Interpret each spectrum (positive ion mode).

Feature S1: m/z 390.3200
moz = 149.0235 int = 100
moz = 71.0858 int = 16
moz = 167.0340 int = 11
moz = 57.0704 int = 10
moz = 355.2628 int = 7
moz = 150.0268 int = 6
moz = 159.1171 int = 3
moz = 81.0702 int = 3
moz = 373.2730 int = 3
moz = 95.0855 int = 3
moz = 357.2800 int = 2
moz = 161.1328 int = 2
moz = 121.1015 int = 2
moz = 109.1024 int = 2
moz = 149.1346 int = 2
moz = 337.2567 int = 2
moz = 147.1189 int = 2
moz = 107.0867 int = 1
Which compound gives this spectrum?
By mass alone: 71.0858 C5H11+, 57.0704 C4H9+. Observed at 4.5 min.

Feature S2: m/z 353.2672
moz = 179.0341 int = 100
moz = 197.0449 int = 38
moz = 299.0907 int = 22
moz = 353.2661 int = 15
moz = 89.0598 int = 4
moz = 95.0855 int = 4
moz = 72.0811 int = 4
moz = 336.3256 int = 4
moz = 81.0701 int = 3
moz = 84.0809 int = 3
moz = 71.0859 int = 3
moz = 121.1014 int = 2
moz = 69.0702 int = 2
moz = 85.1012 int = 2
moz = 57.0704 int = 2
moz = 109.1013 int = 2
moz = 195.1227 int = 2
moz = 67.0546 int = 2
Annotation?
Composition C19H38NaO4+; not identified further. Another ion of the same compound would help confirm this. Observed at 5.2 min.

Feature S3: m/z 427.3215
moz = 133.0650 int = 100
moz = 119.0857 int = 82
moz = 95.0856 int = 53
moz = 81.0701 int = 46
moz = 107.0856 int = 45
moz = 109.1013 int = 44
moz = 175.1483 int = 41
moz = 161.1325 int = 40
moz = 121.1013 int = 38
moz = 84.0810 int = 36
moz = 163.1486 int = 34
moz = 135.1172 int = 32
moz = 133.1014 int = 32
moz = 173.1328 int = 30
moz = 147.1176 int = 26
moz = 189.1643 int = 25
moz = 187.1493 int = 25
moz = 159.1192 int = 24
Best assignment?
By mass alone: 173.1328 C13H17+, 163.1486 C12H19+, 161.1325 C12H17+, 147.1176 C11H15+, 135.1172 C10H15+, 133.1014 C10H13+, 121.1013 C9H13+, 119.0857 C9H11+, 109.1013 C8H13+, 107.0856 C8H11+, 95.0856 C7H11+, 84.0810 C5H10N+, 81.0701 C6H9+. Observed at 4.5 min.

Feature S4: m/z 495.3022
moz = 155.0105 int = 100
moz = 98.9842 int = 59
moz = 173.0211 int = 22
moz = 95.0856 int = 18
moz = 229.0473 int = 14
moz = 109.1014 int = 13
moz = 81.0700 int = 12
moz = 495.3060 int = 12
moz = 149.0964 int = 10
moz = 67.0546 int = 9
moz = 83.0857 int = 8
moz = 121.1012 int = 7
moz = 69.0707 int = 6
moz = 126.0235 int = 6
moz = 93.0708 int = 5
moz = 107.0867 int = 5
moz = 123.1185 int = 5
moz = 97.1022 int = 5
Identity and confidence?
By mass alone: 121.1012 C9H13+, 109.1014 C8H13+, 95.0856 C7H11+, 93.0708 C7H9+, 83.0857 C6H11+, 81.0700 C6H9+, 69.0707 C5H9+, 67.0546 C5H7+. Observed at 4.6 min.

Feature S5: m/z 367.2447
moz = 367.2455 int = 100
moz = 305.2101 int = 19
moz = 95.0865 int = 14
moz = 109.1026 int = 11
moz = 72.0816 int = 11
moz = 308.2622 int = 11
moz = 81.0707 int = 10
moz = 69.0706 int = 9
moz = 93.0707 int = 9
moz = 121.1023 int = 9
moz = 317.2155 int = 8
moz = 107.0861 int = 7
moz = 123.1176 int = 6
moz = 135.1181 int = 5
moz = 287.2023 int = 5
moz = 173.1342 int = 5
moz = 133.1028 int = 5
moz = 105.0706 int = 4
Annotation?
By mass alone: 135.1181 C10H15+, 123.1176 C9H15+, 121.1023 C9H13+, 109.1026 C8H13+, 107.0861 C8H11+, 105.0706 C8H9+, 95.0865 C7H11+, 93.0707 C7H9+, 81.0707 C6H9+, 72.0816 C4H10N+, 69.0706 C5H9+. Observed at 4.4 min.

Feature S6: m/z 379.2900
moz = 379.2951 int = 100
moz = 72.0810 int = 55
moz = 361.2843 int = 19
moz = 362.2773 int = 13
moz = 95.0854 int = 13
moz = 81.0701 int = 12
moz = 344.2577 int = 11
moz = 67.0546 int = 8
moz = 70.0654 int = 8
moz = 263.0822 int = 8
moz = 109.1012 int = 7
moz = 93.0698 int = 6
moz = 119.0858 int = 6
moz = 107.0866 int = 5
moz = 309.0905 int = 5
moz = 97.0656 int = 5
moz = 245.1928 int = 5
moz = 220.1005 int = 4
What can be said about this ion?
By mass alone: 119.0858 C9H11+, 109.1012 C8H13+, 107.0866 C8H11+, 95.0854 C7H11+, 93.0698 C7H9+, 81.0701 C6H9+, 72.0810 C4H10N+, 70.0654 C4H8N+, 67.0546 C5H7+. Observed at 3.9 min.

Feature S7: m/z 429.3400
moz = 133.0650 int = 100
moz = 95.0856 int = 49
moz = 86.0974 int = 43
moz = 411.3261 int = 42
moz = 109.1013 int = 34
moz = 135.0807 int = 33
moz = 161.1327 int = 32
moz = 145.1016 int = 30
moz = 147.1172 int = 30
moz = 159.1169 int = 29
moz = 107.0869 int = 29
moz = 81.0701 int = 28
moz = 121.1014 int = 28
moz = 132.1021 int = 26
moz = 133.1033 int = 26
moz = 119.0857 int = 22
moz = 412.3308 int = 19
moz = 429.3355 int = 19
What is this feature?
By mass alone: 161.1327 C12H17+, 159.1169 C12H15+, 147.1172 C11H15+, 145.1016 C11H13+, 121.1014 C9H13+, 119.0857 C9H11+, 109.1013 C8H13+, 107.0869 C8H11+, 95.0856 C7H11+, 86.0974 C5H12N+, 81.0701 C6H9+. Observed at 4.8 min.

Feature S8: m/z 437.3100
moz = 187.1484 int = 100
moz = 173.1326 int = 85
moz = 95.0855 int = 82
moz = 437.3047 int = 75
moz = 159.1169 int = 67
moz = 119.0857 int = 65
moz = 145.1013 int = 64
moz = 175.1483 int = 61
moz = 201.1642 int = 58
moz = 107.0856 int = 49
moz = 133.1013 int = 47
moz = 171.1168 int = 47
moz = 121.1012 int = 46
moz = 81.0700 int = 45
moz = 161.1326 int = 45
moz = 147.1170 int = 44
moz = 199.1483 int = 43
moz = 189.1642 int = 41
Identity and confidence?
Tentative formulas, best first: C22H45O8+, score 0.35. By mass alone: 173.1326 C13H17+, 161.1326 C12H17+, 159.1169 C12H15+, 147.1170 C11H15+, 145.1013 C11H13+, 133.1013 C10H13+, 121.1012 C9H13+, 119.0857 C9H11+, 107.0856 C8H11+, 95.0855 C7H11+, 81.0700 C6H9+. Observed at 4.8 min.

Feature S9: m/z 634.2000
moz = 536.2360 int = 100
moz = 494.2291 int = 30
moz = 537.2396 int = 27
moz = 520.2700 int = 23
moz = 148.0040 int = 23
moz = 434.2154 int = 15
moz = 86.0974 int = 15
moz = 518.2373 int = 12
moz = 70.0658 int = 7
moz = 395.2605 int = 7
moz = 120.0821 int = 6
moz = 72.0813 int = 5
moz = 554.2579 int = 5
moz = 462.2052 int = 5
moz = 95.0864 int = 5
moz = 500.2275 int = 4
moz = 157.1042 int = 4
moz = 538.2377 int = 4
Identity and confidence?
By mass alone: 120.0821 C8H10N+, 86.0974 C5H12N+, 72.0813 C4H10N+, 70.0658 C4H8N+. Observed at 4.3 min.

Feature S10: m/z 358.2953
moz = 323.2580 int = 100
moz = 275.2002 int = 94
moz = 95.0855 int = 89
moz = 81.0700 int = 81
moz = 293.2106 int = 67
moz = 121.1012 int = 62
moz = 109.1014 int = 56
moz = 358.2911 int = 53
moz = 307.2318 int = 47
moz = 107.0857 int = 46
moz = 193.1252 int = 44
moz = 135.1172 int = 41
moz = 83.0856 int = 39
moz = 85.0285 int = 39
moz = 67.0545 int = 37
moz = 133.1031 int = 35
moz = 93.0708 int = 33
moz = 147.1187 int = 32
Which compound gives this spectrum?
Tentative formulas, best first: C20H40NO4+, score 0.20. Losses from the precursor: H2O + NH3 to 323.2580. By mass alone: 135.1172 C10H15+, 121.1012 C9H13+, 109.1014 C8H13+, 107.0857 C8H11+, 95.0855 C7H11+, 93.0708 C7H9+, 85.0285 C4H5O2+, 83.0856 C6H11+, 81.0700 C6H9+, 67.0545 C5H7+. Observed at 4.9 min.

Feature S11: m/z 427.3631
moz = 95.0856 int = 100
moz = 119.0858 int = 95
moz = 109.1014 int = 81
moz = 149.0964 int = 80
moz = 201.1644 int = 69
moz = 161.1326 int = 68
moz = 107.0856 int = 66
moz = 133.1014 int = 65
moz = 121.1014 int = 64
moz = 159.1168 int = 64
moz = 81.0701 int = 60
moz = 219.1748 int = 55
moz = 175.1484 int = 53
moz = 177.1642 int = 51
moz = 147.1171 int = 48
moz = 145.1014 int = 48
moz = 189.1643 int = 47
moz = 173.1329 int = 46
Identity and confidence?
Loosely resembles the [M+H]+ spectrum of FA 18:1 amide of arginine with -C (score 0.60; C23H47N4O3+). Tentative formulas, best first: C23H47N4O3+, score 0.78. If right, neutral C23H46N4O3, [M+H]+. If C23H47N4O3+: peaks explained: 219.1748 C15H23O+, 201.1644 C15H21+, 189.1643 C14H21+, 177.1642 C13H21+, 175.1484 C13H19+, 173.1329 C13H17+, 161.1326 C12H17+, 159.1168 C12H15+, 149.0964 C10H13O+, 147.1171 C11H15+, 145.1014 C11H13+, 133.1014 C10H13+, 121.1014 C9H13+, 119.0858 C9H11+, 109.1014 C8H13+, 107.0856 C8H11+, 95.0856 C7H11+, 81.0701 C6H9+. Observed at 5.1 min.

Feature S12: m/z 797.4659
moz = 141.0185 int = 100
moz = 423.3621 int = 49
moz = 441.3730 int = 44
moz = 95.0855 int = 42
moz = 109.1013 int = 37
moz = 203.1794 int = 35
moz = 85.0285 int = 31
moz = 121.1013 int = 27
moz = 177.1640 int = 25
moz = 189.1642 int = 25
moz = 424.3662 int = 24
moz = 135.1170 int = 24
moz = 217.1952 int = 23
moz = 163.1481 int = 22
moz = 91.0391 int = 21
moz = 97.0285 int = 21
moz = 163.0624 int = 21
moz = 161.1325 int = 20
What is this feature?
By mass alone: 163.1481 C12H19+, 161.1325 C12H17+, 135.1170 C10H15+, 121.1013 C9H13+, 109.1013 C8H13+, 95.0855 C7H11+, 91.0391 C3H7O3+, 85.0285 C4H5O2+. Observed at 4.5 min.

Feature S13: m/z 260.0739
moz = 228.0478 int = 100 label = C13H10NOS+
moz = 229.0511 int = 18
moz = 260.0737 int = 13 label = C14H14NO2S+ precursor
moz = 194.0634 int = 6 label = C10H12NOS+
moz = 195.0680 int = 6
moz = 245.0506 int = 6
moz = 228.0270 int = 5
moz = 172.9523 int = 5
moz = 159.0285 int = 4
moz = 200.0562 int = 4
moz = 121.1015 int = 4
moz = 228.0162 int = 4
moz = 57.0708 int = 4
moz = 183.0709 int = 4
moz = 81.0707 int = 4
moz = 95.0864 int = 4
moz = 161.1348 int = 3
moz = 228.9821 int = 3
What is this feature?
C14H14NO2S+; most likely C14H13NO2S as [M+H]+. No structure assigned. Estimated probability 0.90. Observed at 5.0 min.

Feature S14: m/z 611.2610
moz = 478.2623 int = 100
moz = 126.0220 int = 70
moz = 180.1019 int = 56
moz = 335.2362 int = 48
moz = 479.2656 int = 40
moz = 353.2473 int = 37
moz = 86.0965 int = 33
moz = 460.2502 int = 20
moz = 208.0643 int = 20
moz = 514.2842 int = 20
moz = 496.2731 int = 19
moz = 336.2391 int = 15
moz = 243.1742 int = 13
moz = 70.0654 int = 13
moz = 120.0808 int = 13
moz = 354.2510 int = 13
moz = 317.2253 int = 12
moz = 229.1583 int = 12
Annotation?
By mass alone: 120.0808 C8H10N+, 86.0965 C5H12N+, 70.0654 C4H8N+. Observed at 3.8 min.

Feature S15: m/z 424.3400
moz = 85.0285 int = 100 label = C4H5O2+
moz = 424.3423 int = 45 label = C25H46NO4+ precursor
moz = 95.0855 int = 30 label = C7H11+
moz = 159.1169 int = 25 label = C12H15+
moz = 109.1013 int = 23 label = C8H13+
moz = 189.1640 int = 23 label = C14H21+
moz = 175.1483 int = 22 label = C13H19+
moz = 173.1326 int = 21 label = C13H17+
moz = 161.1325 int = 20 label = C12H17+
moz = 121.1013 int = 20 label = C9H13+
moz = 81.0700 int = 19 label = C6H9+
moz = 147.1170 int = 19 label = C11H15+
moz = 177.1640 int = 19 label = C13H21+
moz = 107.0856 int = 18 label = C8H11+
moz = 133.1014 int = 18 label = C10H13+
moz = 119.0857 int = 17 label = C9H11+
moz = 367.2995 int = 16
moz = 149.1326 int = 15 label = C11H17+
Best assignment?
Tentative composition C25H46NO4+. Estimated probability 0.55. Observed at 5.2 min.

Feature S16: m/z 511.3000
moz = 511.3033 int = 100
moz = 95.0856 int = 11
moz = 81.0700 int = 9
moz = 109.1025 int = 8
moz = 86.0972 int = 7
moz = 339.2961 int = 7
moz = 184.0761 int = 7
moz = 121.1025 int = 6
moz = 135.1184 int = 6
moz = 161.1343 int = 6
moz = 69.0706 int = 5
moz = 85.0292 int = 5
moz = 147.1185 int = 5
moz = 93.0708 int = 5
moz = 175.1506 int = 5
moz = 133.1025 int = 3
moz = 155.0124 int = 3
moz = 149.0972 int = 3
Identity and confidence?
By mass alone: 149.0972 C10H13O+, 133.1025 C10H13+, 121.1025 C9H13+, 109.1025 C8H13+, 95.0856 C7H11+, 93.0708 C7H9+, 86.0972 C5H12N+, 85.0292 C4H5O2+, 81.0700 C6H9+, 69.0706 C5H9+. Observed at 4.4 min.

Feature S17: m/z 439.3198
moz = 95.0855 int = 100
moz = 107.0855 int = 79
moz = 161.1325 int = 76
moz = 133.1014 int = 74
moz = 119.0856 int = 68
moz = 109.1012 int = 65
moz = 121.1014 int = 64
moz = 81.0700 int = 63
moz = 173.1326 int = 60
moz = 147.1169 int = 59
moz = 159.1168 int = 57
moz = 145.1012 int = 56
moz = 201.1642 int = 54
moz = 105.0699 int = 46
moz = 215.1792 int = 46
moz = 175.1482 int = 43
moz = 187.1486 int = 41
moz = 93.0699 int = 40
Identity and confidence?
By mass alone: 173.1326 C13H17+, 161.1325 C12H17+, 159.1168 C12H15+, 147.1169 C11H15+, 145.1012 C11H13+, 133.1014 C10H13+, 121.1014 C9H13+, 119.0856 C9H11+, 109.1012 C8H13+, 107.0855 C8H11+, 105.0699 C8H9+, 95.0855 C7H11+, 93.0699 C7H9+, 81.0700 C6H9+. Observed at 4.2 min.

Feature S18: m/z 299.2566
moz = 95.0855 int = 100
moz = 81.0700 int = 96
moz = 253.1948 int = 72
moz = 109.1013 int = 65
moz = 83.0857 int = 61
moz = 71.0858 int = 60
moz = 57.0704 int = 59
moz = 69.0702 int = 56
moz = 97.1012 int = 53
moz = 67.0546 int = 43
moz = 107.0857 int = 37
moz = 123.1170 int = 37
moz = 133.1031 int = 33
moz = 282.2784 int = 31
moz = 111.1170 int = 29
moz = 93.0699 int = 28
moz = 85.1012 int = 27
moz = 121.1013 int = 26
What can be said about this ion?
By mass alone: 123.1170 C9H15+, 111.1170 C8H15+, 109.1013 C8H13+, 97.1012 C7H13+, 95.0855 C7H11+, 93.0699 C7H9+, 85.1012 C6H13+, 83.0857 C6H11+, 81.0700 C6H9+, 71.0858 C5H11+, 69.0702 C5H9+, 67.0546 C5H7+, 57.0704 C4H9+. Observed at 5.1 min.

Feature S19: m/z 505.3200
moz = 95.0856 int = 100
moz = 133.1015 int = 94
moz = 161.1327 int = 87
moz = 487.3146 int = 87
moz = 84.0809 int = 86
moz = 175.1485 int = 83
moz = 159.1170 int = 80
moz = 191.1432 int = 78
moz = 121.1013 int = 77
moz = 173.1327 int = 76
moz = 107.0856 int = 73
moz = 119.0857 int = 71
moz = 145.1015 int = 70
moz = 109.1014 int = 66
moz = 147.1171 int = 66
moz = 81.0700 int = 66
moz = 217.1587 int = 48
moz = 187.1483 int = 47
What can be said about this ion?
By mass alone: 173.1327 C13H17+, 161.1327 C12H17+, 159.1170 C12H15+, 147.1171 C11H15+, 145.1015 C11H13+, 133.1015 C10H13+, 121.1013 C9H13+, 119.0857 C9H11+, 109.1014 C8H13+, 107.0856 C8H11+, 95.0856 C7H11+, 84.0809 C5H10N+, 81.0700 C6H9+. Observed at 4.3 min.

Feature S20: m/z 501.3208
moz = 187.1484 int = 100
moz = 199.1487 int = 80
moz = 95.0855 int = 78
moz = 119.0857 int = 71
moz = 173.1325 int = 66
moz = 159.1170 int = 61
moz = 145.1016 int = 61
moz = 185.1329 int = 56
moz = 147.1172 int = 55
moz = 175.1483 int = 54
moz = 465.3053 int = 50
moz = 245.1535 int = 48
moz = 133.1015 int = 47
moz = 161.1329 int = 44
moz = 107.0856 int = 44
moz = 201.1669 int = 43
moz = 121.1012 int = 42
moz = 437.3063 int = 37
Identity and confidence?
Tentative formulas, best first: C31H41N4O2+, score 0.11. Losses from the precursor: CH2O2 + H2O to 437.3063. By mass alone: 161.1329 C12H17+, 159.1170 C12H15+, 147.1172 C11H15+, 145.1016 C11H13+, 133.1015 C10H13+, 121.1012 C9H13+, 119.0857 C9H11+, 107.0856 C8H11+, 95.0855 C7H11+. Observed at 4.7 min.

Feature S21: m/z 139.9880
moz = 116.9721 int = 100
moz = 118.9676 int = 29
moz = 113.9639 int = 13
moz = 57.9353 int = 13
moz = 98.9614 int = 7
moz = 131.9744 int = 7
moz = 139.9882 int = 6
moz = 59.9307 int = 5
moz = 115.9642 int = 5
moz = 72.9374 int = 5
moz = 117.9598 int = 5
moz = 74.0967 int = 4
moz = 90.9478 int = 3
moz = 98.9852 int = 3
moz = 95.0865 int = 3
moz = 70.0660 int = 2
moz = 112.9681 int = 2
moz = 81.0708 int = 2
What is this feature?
Reads as inorganic or metal-containing ion. Estimated probability 0.80. Observed at 5.1 min.

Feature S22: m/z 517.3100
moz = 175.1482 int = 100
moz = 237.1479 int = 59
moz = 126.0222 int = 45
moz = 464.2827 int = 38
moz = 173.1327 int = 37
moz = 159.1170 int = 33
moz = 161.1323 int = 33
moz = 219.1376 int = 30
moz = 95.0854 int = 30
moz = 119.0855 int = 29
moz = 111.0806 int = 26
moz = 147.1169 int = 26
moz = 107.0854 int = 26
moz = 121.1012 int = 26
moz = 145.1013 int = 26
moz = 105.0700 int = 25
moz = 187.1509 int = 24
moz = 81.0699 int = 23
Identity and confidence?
Tentative formulas, best first: C29H45N2O4S+, score 0.11. By mass alone: 173.1327 C13H17+, 159.1170 C12H15+, 147.1169 C11H15+, 145.1013 C11H13+, 121.1012 C9H13+, 119.0855 C9H11+, 107.0854 C8H11+, 105.0700 C8H9+, 95.0854 C7H11+, 81.0699 C6H9+. Observed at 4.1 min.

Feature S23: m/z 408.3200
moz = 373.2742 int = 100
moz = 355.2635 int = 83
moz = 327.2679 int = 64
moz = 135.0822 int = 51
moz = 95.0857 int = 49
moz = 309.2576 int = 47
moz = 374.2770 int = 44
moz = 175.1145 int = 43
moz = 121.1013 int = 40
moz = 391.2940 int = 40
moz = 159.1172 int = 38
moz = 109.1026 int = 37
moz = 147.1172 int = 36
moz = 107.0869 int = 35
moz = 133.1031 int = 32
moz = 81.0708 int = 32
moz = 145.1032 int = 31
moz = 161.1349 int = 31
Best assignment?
Tentative formulas, best first: C23H42N3O3+, score 0.63. If right, neutral C23H41N3O3, [M+H]+. If C23H42N3O3+: fragment formulas: 391.2940 C23H39N2O3+, 159.1172 C12H15+, 147.1172 C11H15+, 121.1013 C9H13+, 109.1026 C8H13+, 107.0869 C8H11+, 95.0857 C7H11+, 81.0708 C6H9+. Losses from the precursor: NH3 to 391.2940. Observed at 4.7 min.

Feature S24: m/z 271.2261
moz = 69.0702 int = 100 label = C5H9+
moz = 97.1012 int = 98 label = C7H13+
moz = 95.0855 int = 89 label = C7H11+
moz = 81.0700 int = 83 label = C6H9+
moz = 83.0856 int = 83 label = C6H11+
moz = 121.1013 int = 59 label = C9H13+
moz = 135.1169 int = 59 label = C10H15+
moz = 217.1951 int = 54 label = C16H25+
moz = 109.1013 int = 51 label = C8H13+
moz = 133.1013 int = 40 label = C10H13+
moz = 55.0547 int = 38 label = C4H7+
moz = 111.1169 int = 36 label = C8H15+
moz = 67.0545 int = 33 label = C5H7+
moz = 235.2056 int = 33 label = C16H27O+
moz = 147.1170 int = 33 label = C11H15+
moz = 107.0856 int = 32 label = C8H11+
moz = 93.0699 int = 31 label = C7H9+
moz = 161.1324 int = 31
What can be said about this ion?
Composition C16H31O3+; not identified further. Likely class: Fatty Acyls. Estimated probability 1.00. Observed at 4.0 min.

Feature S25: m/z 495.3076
moz = 155.0105 int = 100 label = C3H8O5P+
moz = 98.9842 int = 56 label = H4O4P+
moz = 495.3079 int = 54 label = C24H48O8P+ precursor
moz = 95.0855 int = 23 label = C7H11+
moz = 81.0701 int = 22 label = C6H9+
moz = 173.0209 int = 21 label = C3H10O6P+
moz = 229.0479 int = 12
moz = 109.1025 int = 12 label = C8H13+
moz = 67.0551 int = 9 label = C5H7+
moz = 121.1027 int = 9
moz = 126.0237 int = 8
moz = 135.1188 int = 8
moz = 149.0983 int = 7
moz = 86.0972 int = 7
moz = 83.0864 int = 7 label = C6H11+
moz = 107.0867 int = 7 label = C8H11+
moz = 159.1187 int = 7
moz = 447.3558 int = 7
Identity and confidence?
C24H48O8P+; most likely C24H47O8P as [M+H]+. No structure assigned. Likely class: Glycerophospholipids. Estimated probability 0.95. Observed at 4.4 min.

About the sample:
Organism or sample type: Mus musculus
Instrument: Q Exactive
Study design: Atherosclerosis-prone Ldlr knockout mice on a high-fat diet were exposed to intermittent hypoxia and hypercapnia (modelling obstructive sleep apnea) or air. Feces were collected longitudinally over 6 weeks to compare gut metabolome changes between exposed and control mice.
Genotype: Ldlr knockout
Time: age 10 weeks
Method: RPLC positive mode Q Exactive
Medium: high-fat diet
Health: healthy
Material: feces
Treatment: air (control)
Project: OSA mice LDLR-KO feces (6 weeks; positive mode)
